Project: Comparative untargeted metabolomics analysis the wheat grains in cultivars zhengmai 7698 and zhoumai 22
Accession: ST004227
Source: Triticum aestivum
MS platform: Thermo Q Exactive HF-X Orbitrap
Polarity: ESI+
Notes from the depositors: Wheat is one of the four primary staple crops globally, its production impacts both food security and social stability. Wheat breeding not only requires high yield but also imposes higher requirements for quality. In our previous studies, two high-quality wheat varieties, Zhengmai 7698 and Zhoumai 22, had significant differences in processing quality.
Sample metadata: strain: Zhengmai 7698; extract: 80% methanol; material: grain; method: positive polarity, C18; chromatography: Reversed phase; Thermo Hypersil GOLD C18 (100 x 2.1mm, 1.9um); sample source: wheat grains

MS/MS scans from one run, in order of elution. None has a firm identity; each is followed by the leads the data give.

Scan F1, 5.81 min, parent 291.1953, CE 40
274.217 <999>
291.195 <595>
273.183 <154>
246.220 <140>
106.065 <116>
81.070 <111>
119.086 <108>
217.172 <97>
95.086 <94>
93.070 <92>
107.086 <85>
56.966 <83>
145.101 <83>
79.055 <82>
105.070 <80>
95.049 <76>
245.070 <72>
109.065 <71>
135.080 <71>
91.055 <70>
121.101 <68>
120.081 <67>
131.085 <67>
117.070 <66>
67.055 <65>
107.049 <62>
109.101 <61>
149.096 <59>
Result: The ion is C18H27O3+. The spectrum may be mixed.

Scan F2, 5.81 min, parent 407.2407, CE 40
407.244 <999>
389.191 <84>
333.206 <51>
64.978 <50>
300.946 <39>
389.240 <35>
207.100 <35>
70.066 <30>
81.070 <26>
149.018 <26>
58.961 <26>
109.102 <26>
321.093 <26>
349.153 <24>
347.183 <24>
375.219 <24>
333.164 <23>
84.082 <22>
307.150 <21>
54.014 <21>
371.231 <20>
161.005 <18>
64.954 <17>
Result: Small ions: 109.102 C8H13+, 84.082 C5H10N+, 81.070 C6H9+, 70.066 C4H8N+. Often a marker: 84.082 (lysine or pipecolate immonium), 70.066 (proline immonium); isomers are possible. The spectrum may be mixed.

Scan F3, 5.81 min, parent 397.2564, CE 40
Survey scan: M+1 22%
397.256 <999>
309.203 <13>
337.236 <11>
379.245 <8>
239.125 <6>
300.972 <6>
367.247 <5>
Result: Likely formula C20H38O6 ([M+Na]+, ion C20H38NaO6+). Confidence 0.85.
Assigned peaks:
  m/z 397.256 C20H38NaO6+ precursor
  m/z 379.245 C20H36NaO5+ (H2O lost)
  m/z 367.247 C19H36NaO5+ (CH2O lost)
  m/z 337.236 C18H34NaO4+ (C2H4O2 lost)
  m/z 309.203 C16H30NaO4+ (C4H8O2 lost)
  m/z 239.125 C11H20NaO4+

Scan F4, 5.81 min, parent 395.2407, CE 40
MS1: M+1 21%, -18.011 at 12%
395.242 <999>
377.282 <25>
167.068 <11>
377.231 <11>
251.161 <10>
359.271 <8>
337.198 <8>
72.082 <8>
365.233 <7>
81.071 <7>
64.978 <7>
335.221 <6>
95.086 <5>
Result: Tentative composition C20H36NaO6+. Confidence 0.58.
Assigned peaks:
  m/z 395.242 C20H36NaO6+ precursor
  m/z 377.231 C20H34NaO5+ (H2O lost)
  m/z 337.198 C17H30NaO5+ (C3H6O lost)
  m/z 335.221 C18H32NaO4+ (C2H4O2 lost)
  m/z 251.161 C13H24NaO3+
  m/z 167.068 C7H12NaO3+
  m/z 95.086 C7H11+
  m/z 81.071 C6H9+

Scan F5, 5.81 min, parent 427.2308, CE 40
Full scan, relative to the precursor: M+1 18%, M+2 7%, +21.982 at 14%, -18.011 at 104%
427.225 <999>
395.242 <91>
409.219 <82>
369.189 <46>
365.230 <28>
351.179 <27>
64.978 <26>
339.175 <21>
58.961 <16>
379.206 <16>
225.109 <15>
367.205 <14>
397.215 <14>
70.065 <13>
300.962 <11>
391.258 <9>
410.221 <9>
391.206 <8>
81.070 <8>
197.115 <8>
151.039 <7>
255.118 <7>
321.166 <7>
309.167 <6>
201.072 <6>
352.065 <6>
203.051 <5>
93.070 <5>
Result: Small ions: 93.070 C7H9+, 81.070 C6H9+, 70.065 C4H8N+.

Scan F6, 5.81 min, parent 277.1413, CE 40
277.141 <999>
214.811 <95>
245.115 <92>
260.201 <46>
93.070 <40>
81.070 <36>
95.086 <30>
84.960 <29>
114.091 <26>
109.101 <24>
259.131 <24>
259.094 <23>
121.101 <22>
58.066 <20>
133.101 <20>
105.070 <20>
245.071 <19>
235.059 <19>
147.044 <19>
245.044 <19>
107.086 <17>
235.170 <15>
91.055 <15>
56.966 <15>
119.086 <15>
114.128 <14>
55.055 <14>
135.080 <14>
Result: Likely formula C14H22O4 ([M+Na]+, ion C14H22NaO4+). A better scan would help confirm this. Confidence 0.84. The spectrum may be mixed.
Assigned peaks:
  m/z 277.141 C14H22NaO4+ precursor
  m/z 259.131 C14H20NaO3+ (H2O lost)
  m/z 245.115 C13H18NaO3+ (CH4O lost)
  m/z 147.044 C9H7O2+
  m/z 135.080 C9H11O+
  m/z 133.101 C10H13+
  m/z 121.101 C9H13+
  m/z 119.086 C9H11+
  m/z 109.101 C8H13+
  m/z 107.086 C8H11+
  m/z 105.070 C8H9+
  m/z 95.086 C7H11+
  m/z 93.070 C7H9+
  m/z 91.055 C7H7+
  m/z 81.070 C6H9+
  m/z 55.055 C4H7+

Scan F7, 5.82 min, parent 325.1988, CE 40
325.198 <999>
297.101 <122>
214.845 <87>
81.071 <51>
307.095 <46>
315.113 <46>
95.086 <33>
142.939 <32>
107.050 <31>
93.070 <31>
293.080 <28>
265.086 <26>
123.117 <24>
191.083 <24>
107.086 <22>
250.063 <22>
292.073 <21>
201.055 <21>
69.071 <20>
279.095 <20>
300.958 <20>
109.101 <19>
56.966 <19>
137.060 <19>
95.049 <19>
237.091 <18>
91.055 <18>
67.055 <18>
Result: Small ions: 123.117 C9H15+, 109.101 C8H13+, 107.086 C8H11+, 107.050 C7H7O+, 95.086 C7H11+, 95.049 C6H7O+, 93.070 C7H9+, 91.055 C7H7+, 81.071 C6H9+, 69.071 C5H9+, 67.055 C5H7+. The spectrum may be mixed.

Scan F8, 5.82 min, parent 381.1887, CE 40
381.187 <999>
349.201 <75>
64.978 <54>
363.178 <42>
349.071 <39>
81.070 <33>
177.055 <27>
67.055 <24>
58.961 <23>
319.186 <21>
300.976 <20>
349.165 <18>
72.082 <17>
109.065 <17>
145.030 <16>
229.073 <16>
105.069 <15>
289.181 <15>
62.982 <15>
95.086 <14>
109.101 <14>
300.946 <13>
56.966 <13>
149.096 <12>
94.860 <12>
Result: Tentative composition C18H30NaO7+. This ion alone may not settle the call. The spectrum may be mixed.

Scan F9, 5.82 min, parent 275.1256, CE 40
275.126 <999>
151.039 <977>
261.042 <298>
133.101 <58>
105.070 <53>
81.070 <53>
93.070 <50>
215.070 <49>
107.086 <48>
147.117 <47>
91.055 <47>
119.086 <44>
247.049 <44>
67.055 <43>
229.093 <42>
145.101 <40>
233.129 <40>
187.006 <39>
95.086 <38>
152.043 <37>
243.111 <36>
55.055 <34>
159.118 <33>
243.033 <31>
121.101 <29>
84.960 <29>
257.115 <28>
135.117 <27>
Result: Tentative composition C14H20NaO4+. This ion alone may not settle the call. Confidence 0.90. The spectrum may be mixed.
Assigned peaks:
  m/z 275.126 C14H20NaO4+ precursor
  m/z 151.039 C8H7O3+
  m/z 147.117 C11H15+
  m/z 145.101 C11H13+
  m/z 133.101 C10H13+
  m/z 119.086 C9H11+
  m/z 107.086 C8H11+
  m/z 105.070 C8H9+
  m/z 93.070 C7H9+
  m/z 91.055 C7H7+
  m/z 81.070 C6H9+
  m/z 67.055 C5H7+

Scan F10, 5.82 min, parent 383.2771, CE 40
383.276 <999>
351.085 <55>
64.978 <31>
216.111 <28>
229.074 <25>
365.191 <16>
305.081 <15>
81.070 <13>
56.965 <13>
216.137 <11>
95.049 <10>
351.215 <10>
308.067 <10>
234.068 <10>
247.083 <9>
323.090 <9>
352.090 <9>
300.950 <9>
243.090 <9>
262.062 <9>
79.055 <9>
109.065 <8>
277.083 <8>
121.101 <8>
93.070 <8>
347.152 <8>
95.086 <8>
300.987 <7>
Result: Small ions: 121.101 C9H13+, 95.086 C7H11+, 95.049 C6H7O+, 93.070 C7H9+, 81.070 C6H9+, 79.055 C6H7+. The spectrum may be mixed.

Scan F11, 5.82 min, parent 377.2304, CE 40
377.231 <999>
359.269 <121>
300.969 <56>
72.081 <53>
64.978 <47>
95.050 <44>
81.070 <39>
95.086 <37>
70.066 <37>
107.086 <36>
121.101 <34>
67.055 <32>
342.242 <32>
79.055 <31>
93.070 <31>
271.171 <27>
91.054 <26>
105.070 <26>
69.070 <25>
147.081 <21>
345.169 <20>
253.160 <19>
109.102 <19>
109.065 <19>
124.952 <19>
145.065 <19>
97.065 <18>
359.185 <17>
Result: Small ions: 121.101 C9H13+, 109.102 C8H13+, 107.086 C8H11+, 105.070 C8H9+, 97.065 C6H9O+, 95.086 C7H11+, 95.050 C6H7O+, 93.070 C7H9+, 91.054 C7H7+, 81.070 C6H9+, 79.055 C6H7+, 72.081 C4H10N+, 70.066 C4H8N+, 69.070 C5H9+, 67.055 C5H7+. Often a marker: 91.054 (benzyl or tropylium), 70.066 (proline immonium); isomers are possible. The spectrum may be mixed.

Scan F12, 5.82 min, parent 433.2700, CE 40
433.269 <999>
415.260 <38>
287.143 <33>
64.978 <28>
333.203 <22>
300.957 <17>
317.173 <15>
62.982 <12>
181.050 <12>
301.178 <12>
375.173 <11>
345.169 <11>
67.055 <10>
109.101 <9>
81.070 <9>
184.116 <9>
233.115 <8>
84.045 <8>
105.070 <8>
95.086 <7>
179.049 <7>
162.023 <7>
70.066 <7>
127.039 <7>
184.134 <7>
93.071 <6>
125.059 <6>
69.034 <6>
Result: Losses from the precursor: H2O to 415.260. Small ions: 109.101 C8H13+, 105.070 C8H9+, 95.086 C7H11+, 93.071 C7H9+, 84.045 C4H6NO+, 81.070 C6H9+, 70.066 C4H8N+, 69.034 C4H5O+, 67.055 C5H7+. Often a marker: 84.045 (glutamate or glutamine fragment), 70.066 (proline immonium); isomers are possible. The spectrum may be mixed.

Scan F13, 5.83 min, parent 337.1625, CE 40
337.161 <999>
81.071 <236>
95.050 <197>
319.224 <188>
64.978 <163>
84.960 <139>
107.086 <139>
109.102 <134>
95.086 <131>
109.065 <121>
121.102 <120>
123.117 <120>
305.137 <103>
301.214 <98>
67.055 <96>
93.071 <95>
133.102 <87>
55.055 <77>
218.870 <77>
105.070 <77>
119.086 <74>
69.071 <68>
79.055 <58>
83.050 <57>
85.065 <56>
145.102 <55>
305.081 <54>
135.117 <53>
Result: Losses from the precursor: CH4O to 305.137. Small ions: 145.102 C11H13+, 135.117 C10H15+, 133.102 C10H13+, 123.117 C9H15+, 121.102 C9H13+, 119.086 C9H11+, 109.102 C8H13+, 109.065 C7H9O+, 107.086 C8H11+, 105.070 C8H9+, 95.086 C7H11+, 95.050 C6H7O+, 93.071 C7H9+, 85.065 C5H9O+, 83.050 C5H7O+, 81.071 C6H9+, 79.055 C6H7+, 69.071 C5H9+, 67.055 C5H7+, 55.055 C4H7+. The spectrum may be mixed.

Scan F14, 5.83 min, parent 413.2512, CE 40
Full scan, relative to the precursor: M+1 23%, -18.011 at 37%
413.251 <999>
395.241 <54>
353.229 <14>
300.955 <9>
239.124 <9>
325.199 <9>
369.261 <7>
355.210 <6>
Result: Likely formula C20H38O7 ([M+Na]+, ion C20H38NaO7+). Confidence 0.79.
Assigned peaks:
  m/z 413.251 C20H38NaO7+ precursor
  m/z 395.241 C20H36NaO6+ (H2O lost)
  m/z 369.261 C19H38NaO5+ (CO2 lost)
  m/z 355.210 C17H32NaO6+ (C3H6O lost)
  m/z 353.229 C18H34NaO5+ (C2H4O2 lost)
  m/z 325.199 C16H30NaO5+ (C4H8O2 lost)

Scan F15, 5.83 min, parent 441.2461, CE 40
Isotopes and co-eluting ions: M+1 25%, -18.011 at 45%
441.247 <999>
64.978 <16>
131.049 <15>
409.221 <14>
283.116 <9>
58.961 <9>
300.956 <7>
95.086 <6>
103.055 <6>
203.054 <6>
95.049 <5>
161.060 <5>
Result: Tentative composition C21H38NaO8+. This ion alone may not settle the call. Confidence 0.55.
Assigned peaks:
  m/z 441.247 C21H38NaO8+ precursor
  m/z 409.221 C20H34NaO7+ (CH4O lost)
  m/z 283.116 C12H20NaO6+
  m/z 203.054 C6H12NaO6+
  m/z 161.060 C10H9O2+
  m/z 131.049 C9H7O+
  m/z 103.055 C8H7+
  m/z 95.086 C7H11+
  m/z 95.049 C6H7O+

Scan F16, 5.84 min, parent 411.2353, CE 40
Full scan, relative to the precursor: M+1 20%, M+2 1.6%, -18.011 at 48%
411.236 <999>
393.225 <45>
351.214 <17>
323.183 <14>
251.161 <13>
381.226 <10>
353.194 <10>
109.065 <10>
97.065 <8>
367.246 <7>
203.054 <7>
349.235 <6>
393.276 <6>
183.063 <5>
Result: Likely formula C20H36O7 ([M+Na]+, ion C20H36NaO7+). Confidence 0.79.
Assigned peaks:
  m/z 411.236 C20H36NaO7+ precursor
  m/z 393.225 C20H34NaO6+ (H2O lost)
  m/z 381.226 C19H34NaO6+ (CH2O lost)
  m/z 367.246 C19H36NaO5+ (CO2 lost)
  m/z 353.194 C17H30NaO6+ (C3H6O lost)
  m/z 351.214 C18H32NaO5+ (C2H4O2 lost)
  m/z 349.235 C19H34NaO4+ (CH2O3 lost)
  m/z 323.183 C16H28NaO5+ (C4H8O2 lost)
  m/z 251.161 C13H24NaO3+
  m/z 203.054 C6H12NaO6+
  m/z 183.063 C7H12NaO4+
  m/z 109.065 C7H9O+
  m/z 97.065 C6H9O+

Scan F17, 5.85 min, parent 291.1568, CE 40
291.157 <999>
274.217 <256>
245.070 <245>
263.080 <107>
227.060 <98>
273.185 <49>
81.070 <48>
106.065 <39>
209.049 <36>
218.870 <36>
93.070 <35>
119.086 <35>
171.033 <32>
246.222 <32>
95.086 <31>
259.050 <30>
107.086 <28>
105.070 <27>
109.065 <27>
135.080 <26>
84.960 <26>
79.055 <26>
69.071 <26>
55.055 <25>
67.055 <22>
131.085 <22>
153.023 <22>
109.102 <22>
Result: Likely formula C15H24O4 ([M+Na]+, ion C15H24NaO4+). The spectrum may be mixed.

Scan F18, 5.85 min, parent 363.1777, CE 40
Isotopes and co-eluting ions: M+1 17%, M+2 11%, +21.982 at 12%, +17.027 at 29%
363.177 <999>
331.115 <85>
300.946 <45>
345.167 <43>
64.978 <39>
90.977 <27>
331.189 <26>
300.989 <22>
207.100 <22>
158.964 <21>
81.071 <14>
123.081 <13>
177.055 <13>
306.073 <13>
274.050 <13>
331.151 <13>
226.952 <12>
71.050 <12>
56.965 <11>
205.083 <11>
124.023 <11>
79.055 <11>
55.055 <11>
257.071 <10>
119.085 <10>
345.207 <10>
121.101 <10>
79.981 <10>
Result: Tentative composition C18H28NaO6+.

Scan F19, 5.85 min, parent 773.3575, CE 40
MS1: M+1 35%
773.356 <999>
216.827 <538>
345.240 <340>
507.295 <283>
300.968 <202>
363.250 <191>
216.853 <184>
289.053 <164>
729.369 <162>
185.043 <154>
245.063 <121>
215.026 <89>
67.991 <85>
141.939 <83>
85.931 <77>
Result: Tentative composition C35H58NaO17+. A better scan would help confirm this. Confidence 0.70.
Assigned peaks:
  m/z 773.356 C35H58NaO17+ precursor
  m/z 729.369 C34H58NaO15+ (CO2 lost)
  m/z 363.250 C20H36NaO4+
  m/z 345.240 C20H34NaO3+
  m/z 300.968 C6H5O14+
  m/z 289.053 C9H14NaO9+
  m/z 245.063 C8H14NaO7+
  m/z 185.043 C6H10NaO5+
